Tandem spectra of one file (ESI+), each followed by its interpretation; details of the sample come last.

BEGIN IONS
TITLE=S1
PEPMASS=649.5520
70.0648 302 C4H8N+
81.0694 52 C6H9+
95.0853 99 C7H11+
109.1008 74 C8H13+
115.0863 999 C5H11N2O+
116.0702 215 C5H10NO2+
116.0884 55
133.0972 91 C5H13N2O2+
350.2695 56 C21H36NO3+
509.4558 201 C32H61O4+
510.4597 60
649.5496 541 C39H73N2O5+ (precursor)
END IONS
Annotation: Tentatively CCCCCCCC=CCC=CCCCCCCCCCCCC(=O)OC(CCC)CCCCCC(=O)NC(CCCN)C(=O)O or a related isomer (C39H72N2O5, [M+H]+). RT 22.6 min.

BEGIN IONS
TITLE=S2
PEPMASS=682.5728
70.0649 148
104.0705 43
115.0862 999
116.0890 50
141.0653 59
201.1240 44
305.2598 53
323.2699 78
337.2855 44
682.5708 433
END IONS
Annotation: Low-mass fragments fit 141.0653 C6H9N2O2+, 115.0862 C5H11N2O+, 70.0649 C4H8N+. RT 21.9 min.

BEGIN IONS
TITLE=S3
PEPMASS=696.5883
70.0648 140 C4H8N+
104.0703 46 C4H10NO2+
115.0864 999 C5H11N2O+
116.0898 55
141.0660 60 C6H9N2O2+
201.1232 41 C9H17N2O3+
223.2056 41 C15H27O+
319.2752 51 C20H35N2O+
337.2858 88 C20H37N2O2+
696.5878 551 C40H78N3O6+ (precursor)
END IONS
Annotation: Best ion formula, uncertain: C40H78N3O6+. RT 23.3 min.

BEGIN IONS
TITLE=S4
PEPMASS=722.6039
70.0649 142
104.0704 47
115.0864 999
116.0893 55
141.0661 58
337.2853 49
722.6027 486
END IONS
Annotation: Low-mass fragments fit 141.0661 C6H9N2O2+, 115.0864 C5H11N2O+, 70.0649 C4H8N+. RT 23.3 min.

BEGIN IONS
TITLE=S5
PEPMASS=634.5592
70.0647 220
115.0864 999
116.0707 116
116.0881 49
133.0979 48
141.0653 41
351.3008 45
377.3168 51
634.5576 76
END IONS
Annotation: Low-mass fragments fit 116.0707 C5H10NO2+, 115.0864 C5H11N2O+, 70.0647 C4H8N+. Commonly read as 70.0647 (proline immonium), though other structures fit. RT 23.6 min.

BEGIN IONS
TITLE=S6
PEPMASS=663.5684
70.0649 278 C4H8N+
84.0808 47 C5H10N+
95.0851 63 C7H11+
115.0863 999 C5H11N2O+
116.0705 204 C5H10NO2+
116.0885 68
133.0982 74
159.0767 45 C6H11N2O3+
364.2846 47 C22H38NO3+
521.4564 46 C33H61O4+
663.5646 819 C40H75N2O5+ (precursor)
END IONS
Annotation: Likely formula C40H74N2O5 ([M+H]+, ion C40H75N2O5+). RT 23.6 min.
Possible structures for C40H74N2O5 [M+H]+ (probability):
- CCCCCCCC=CCCCCCCCC(=O)OC(C=CCCCCCCCC)CCCCCCC(=O)NC(CCCN)C(=O)O (0.08)
- CCCCCC=CCC=CCCCCCCCC(=O)OC(CCCCCCCC)CCCCCCCC(=O)NC(CCCN)C(=O)O (0.04)
- CCCCCC=CCC=CCCCCCCCCCCCC(=O)OC(CCCCCC)CCCCCC(=O)NC(CCCN)C(=O)O (0.03)
- not listed (0.85)

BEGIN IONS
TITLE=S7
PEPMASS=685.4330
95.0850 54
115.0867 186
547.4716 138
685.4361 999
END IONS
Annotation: Best ion formula, uncertain: C42H63NaO4P+. This ion alone may not settle the call. RT 23.3 min.

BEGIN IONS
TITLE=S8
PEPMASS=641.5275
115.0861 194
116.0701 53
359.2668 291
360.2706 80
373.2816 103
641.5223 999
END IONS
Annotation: Low-mass fragments fit 116.0701 C5H10NO2+, 115.0861 C5H11N2O+. RT 22.6 min.

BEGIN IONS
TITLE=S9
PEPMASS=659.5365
70.0652 263 C4H8N+
81.0699 45 C6H9+
83.0850 45 C6H11+
95.0851 68 C7H11+
115.0863 999 C5H11N2O+
116.0703 233 C5H10NO2+
117.0712 57
121.1014 53 C9H13+
133.0973 68 C5H13N2O2+
159.0758 58 C6H11N2O3+
521.4554 124 C33H61O4+
659.5327 753 C40H71N2O5+ (precursor)
END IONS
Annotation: Tentatively CCC=CCC=CCC=CCC=CCCCCCCCCCCC(=O)OC(CCCC)CCCCCC(=O)NC(CCCN)C(=O)O or a related isomer (C40H70N2O5, [M+H]+). RT 21.9 min.
Possible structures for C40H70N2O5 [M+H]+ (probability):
- CCC=CCC=CCC=CCC=CCCCCCCCCCCC(=O)OC(CCCC)CCCCCC(=O)NC(CCCN)C(=O)O (0.11)
- CCC=CCC=CCC=CCC=CCCC(=O)OC(CCCCCCCCCC)CCCCCCCC(=O)NC(CCCN)C(=O)O (0.08)
- CCC=CCC=CC(C=CCCCCCC(=O)NC(CCCN)C(=O)O)OC(=O)CCCCCCCC=CCCCCCCCCC (0.07)
- CCC=CCC=CCC=CCCCCCC(=O)OC(C=CCCCCCCCCC)CCCCCCC(=O)NC(CCCN)C(=O)O (0.03)
- CCCCC=CCC=CCCCCCCCC(=O)OC(C=CCC=CCCCCC)CCCCCCC(=O)NC(CCCN)C(=O)O (0.03)
- not listed (0.68)

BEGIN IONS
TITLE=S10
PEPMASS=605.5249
70.0648 248 C4H8N+
115.0862 999 C5H11N2O+
116.0704 107 C5H10NO2+
349.2827 41
351.3019 53 C21H39N2O2+
605.5260 182 C37H69N2O4+ (precursor)
END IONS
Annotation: Best ion formula, uncertain: C37H69N2O4+. This ion alone may not settle the call. RT 21.9 min.

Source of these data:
Organism or sample type: Vibrio coralliilyticus
Acquired on: impact II
Study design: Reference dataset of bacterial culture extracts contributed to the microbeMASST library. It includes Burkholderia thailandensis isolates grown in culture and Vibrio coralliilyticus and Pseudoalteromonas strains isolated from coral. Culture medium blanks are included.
Extract: dried (lyophilized) material
Material: bacterial culture from coral isolate
